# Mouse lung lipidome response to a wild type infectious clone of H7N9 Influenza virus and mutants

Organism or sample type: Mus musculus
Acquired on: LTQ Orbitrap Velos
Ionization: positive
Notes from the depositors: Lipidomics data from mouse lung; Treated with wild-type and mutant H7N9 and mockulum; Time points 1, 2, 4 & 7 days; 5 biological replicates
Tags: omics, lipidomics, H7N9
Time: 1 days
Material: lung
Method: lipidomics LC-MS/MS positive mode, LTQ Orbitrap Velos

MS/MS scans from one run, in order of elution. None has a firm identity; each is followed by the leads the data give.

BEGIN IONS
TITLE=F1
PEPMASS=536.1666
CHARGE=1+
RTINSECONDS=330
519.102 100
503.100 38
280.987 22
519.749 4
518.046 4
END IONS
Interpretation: Reads as siloxane background ion. A better scan would help confirm this. (p = 0.93)

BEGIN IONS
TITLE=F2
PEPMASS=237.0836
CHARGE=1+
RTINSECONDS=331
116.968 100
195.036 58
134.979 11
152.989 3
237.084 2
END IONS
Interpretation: Probably not a sample metabolite as such: calcium adduct ion, CaC8H21O3S+. (p = 0.93)

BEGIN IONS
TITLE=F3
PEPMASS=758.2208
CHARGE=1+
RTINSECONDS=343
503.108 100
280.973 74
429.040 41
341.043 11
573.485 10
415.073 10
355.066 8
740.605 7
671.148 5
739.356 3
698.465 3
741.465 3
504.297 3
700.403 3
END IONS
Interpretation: Reads as siloxane background ion. A better scan would help confirm this. (p = 0.93)

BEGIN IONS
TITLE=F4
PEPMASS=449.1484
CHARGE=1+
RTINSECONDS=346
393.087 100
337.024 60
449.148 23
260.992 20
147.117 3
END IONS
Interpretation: Best ion formula, uncertain: C19H31O8P2+. A better scan would help confirm this. (p = 0.71).
Candidates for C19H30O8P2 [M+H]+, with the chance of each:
- CC(C)(C)c1ccc(OP2(=O)OCC3(COP(=O)(O)OC3)CO2)c(C(C)(C)C)c1: 0.32
- not listed: 0.68
Peaks:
- 260.992 = C5H11O8P2+
- 337.024 = C11H15O8P2+
- 393.087 = C15H23O8P2+ (C4H8 lost)
- 449.148 = precursor

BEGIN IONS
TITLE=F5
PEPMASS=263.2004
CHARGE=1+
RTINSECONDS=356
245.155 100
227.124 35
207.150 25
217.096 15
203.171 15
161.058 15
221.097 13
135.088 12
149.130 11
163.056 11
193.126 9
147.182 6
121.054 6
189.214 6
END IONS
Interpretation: Composition C17H27O2+; not identified further. A better scan would help confirm this. Some main peaks are unassigned, so the spectrum may be mixed.

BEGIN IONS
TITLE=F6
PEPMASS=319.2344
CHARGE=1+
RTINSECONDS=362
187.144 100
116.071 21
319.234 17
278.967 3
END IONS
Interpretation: Best ion formula, uncertain: C14H31N4O4+. A better scan would help confirm this. (p = 0.72).
Peaks:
- 116.071 = C5H10NO2+
- 187.144 = C9H19N2O2+
- 319.234 = precursor

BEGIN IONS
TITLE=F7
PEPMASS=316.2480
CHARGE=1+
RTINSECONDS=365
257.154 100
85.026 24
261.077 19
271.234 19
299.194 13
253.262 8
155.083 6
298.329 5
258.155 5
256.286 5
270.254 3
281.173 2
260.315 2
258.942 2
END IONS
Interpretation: Best ion formula, uncertain: C17H34NO4+. A better scan would help confirm this. Some main peaks are unassigned, so the spectrum may be mixed.

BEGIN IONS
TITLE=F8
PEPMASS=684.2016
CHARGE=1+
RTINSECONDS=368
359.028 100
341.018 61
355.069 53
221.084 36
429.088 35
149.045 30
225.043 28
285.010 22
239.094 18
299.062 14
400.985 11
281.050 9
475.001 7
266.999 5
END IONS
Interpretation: Reads as siloxane background ion. (p = 0.95)

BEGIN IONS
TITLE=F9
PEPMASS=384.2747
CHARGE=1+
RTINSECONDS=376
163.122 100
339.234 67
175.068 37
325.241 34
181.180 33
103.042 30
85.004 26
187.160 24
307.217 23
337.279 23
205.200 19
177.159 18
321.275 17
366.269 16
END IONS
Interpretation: Best ion formula, uncertain: C21H38NO5+. A better scan would help confirm this.

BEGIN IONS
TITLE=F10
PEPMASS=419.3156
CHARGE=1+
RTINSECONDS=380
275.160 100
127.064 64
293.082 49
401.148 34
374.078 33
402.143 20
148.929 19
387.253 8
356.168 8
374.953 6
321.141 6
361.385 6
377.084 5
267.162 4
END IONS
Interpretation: Best ion formula, uncertain: C26H43O4+. Some main peaks are unassigned, so the spectrum may be mixed.

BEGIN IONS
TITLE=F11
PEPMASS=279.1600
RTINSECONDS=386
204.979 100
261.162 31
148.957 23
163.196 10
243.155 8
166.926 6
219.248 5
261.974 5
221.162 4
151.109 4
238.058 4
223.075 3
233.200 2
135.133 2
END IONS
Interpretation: Best ion formula, uncertain: C16H23O4+. A better scan would help confirm this. Some main peaks are unassigned, so the spectrum may be mixed.

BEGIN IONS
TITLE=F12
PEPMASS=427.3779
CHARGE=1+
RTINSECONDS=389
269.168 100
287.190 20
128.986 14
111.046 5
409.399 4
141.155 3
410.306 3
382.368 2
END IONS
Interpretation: Composition C26H51O4+; not identified further. A better scan would help confirm this. Some main peaks are unassigned, so the spectrum may be mixed.

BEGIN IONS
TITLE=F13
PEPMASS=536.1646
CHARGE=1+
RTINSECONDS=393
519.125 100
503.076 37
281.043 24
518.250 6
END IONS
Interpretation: Reads as siloxane background ion. A better scan would help confirm this. (p = 0.93)

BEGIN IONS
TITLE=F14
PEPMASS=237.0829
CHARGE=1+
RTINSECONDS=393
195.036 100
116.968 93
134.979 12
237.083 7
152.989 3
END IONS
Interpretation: Probably not a sample metabolite as such: calcium adduct ion, CaC8H21O3S+. (p = 0.93)

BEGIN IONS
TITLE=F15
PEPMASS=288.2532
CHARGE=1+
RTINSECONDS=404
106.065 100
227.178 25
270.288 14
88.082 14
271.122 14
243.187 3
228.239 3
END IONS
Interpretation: [M+H]+ of C16H33NO3; probably Lauryl diethanolamide, CCCCCCCCCCCC(=O)N(CCO)CCO or a near isomer. Class: Fatty Acyls. A better scan would help confirm this. (p = 0.81).
Candidates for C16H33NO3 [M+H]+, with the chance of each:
- Lauryl diethanolamide, CCCCCCCCCCCC(=O)N(CCO)CCO: 0.81
- not listed: 0.19
Peaks:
- 106.065 = C7H8N+
